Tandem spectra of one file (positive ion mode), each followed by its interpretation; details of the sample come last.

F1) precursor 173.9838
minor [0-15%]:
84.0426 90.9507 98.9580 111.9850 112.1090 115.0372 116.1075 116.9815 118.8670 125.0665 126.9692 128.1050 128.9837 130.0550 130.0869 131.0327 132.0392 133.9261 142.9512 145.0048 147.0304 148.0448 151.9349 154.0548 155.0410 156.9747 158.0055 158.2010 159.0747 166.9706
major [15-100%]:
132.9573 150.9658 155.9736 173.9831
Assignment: Likely inorganic or metal-containing ion. Estimated probability 0.80. tR 28 s.

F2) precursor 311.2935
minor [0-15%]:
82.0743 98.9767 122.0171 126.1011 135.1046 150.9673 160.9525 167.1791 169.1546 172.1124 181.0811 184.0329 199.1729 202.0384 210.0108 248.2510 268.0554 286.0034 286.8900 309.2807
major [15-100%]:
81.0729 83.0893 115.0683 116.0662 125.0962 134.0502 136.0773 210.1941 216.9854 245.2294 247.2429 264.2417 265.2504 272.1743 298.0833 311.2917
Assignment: Mass differences fit C2H6O to 265.2504. Tentatively the lipid FA 18:1 ethyl ester (C20H38O2, [M+H]+). Some main peaks are unassigned, so the spectrum may be mixed. tR 38 s.

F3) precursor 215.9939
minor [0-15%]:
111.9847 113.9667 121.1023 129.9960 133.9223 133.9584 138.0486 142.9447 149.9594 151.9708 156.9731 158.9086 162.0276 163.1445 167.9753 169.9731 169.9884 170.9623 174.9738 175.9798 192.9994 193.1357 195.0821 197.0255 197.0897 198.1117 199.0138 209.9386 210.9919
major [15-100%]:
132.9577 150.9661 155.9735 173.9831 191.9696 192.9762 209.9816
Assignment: Likely inorganic or metal-containing ion. Estimated probability 0.80. tR 29 s.

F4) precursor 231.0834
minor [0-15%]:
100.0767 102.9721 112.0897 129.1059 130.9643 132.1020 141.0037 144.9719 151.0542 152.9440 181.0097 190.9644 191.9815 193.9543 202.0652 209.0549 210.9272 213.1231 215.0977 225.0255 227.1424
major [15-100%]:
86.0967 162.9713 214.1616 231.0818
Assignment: Unassigned. tR 39 s.

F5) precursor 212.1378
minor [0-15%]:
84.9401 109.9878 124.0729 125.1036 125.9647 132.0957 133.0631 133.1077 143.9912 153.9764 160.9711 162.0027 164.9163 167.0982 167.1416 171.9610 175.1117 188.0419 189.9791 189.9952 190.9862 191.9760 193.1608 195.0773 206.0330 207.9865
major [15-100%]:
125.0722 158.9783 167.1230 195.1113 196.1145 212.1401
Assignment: Mass differences fit NH3 to 195.1113. The ion is C10H18N3O2+. A better scan would help confirm this. tR 38 s.

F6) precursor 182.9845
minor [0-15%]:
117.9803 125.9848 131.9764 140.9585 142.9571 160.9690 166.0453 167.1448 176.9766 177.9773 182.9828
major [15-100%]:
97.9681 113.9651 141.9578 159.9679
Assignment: Likely inorganic or metal-containing ion. Estimated probability 0.80. tR 56 s.

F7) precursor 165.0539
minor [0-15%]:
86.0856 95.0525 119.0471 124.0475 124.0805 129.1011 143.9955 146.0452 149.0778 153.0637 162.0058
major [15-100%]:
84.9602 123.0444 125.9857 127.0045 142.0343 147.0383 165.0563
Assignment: Mass differences fit CH2O2 to 119.0471. Small ions: 123.0444 C7H7O2+. Candidate ion formulas, none certain: C9H9O3+, score 0.24. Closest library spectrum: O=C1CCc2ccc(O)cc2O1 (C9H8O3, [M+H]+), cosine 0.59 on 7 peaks; too weak to name it. tR 33 s.

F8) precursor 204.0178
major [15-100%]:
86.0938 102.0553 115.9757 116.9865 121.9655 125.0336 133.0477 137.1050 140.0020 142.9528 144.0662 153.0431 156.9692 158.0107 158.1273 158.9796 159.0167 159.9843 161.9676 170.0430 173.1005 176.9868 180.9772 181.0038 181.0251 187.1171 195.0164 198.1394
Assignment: Mass differences fit CH2O2 + H2O to 140.0020. Small ions: 125.0336 C5H5N2O2+. tR 36 s.

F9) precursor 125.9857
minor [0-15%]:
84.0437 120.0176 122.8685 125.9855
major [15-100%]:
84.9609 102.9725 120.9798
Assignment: Likely calcium adduct ion: CaC3H4NO2+. Estimated probability 0.65. tR 42 s.

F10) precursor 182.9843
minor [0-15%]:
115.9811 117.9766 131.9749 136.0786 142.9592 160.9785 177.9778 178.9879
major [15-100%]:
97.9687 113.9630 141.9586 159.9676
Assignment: Likely inorganic or metal-containing ion. Estimated probability 0.80. tR 40 s.

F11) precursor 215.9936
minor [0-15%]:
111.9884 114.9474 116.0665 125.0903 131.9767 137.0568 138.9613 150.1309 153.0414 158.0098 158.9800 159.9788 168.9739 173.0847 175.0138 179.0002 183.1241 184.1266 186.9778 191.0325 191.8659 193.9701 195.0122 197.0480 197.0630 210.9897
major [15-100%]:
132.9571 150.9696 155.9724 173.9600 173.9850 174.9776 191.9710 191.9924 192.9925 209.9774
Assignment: Likely inorganic or metal-containing ion. A better scan would help confirm this. Estimated probability 0.78. tR 28 s.

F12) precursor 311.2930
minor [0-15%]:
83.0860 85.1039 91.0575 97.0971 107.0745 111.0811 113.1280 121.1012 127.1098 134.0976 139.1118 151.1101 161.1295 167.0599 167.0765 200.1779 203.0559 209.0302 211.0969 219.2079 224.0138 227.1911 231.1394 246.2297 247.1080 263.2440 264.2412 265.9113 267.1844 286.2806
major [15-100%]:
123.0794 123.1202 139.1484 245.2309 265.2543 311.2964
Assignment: Small ions: 139.1484 C10H19+, 111.0811 C7H11O+, 83.0860 C6H11+. tR 53 s.

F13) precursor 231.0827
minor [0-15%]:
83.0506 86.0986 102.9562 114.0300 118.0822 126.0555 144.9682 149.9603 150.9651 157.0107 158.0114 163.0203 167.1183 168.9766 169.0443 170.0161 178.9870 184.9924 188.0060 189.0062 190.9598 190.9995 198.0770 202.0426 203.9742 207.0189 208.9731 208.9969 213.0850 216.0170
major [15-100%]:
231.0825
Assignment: Mass differences fit C5H8 to 163.0203. Ion formula probably C8H16NaO6+. This ion alone may not settle the call. tR 31 s.

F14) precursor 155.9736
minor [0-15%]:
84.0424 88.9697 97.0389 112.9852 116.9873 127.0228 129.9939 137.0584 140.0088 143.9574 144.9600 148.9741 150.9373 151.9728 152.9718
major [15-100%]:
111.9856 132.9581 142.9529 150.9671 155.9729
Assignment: Likely inorganic or metal-containing ion. Estimated probability 0.80. tR 33 s.

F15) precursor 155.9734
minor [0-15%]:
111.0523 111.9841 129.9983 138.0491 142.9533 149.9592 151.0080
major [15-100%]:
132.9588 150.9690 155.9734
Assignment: Likely inorganic or metal-containing ion. Estimated probability 0.80. tR 29 s.

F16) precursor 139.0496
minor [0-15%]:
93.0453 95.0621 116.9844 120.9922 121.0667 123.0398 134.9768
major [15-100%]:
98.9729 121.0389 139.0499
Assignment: Mass differences fit H2O to 121.0389. The ion is C6H7N2O2+. A better scan would help confirm this. tR 28 s.

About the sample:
Sample origin: Mus musculus
MS platform: maXis
Study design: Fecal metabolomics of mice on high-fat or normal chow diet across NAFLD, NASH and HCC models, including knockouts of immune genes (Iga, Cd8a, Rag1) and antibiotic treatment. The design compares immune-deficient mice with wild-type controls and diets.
Run details: time: 11 months; genotype: wild type; material: feces; method: reverse phase C18, ESI positive, maXis Impact HD; extract: ethanol-water (9:1); health: NASH, obesity, HCC; antibiotics: none; strain: C57Bl/6; treatment: high-fat diet
Dataset: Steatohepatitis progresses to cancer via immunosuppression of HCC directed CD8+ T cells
